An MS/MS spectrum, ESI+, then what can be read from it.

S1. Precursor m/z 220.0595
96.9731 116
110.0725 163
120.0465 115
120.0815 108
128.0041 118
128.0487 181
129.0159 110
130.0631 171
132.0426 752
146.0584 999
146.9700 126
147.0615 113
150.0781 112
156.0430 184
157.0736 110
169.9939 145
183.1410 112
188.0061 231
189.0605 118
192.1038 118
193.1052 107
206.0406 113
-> Tentative composition C11H10NO4+. Another ion of the same compound would help confirm this. Retention 4.2 min.

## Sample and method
Source given for the study: environmental samples
MS platform: maXis
Preparation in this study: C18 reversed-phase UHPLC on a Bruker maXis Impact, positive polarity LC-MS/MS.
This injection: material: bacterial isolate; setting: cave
Project: Cave Bacteria Metabolic Profiling
Tags: Cave Bacteria
Accession: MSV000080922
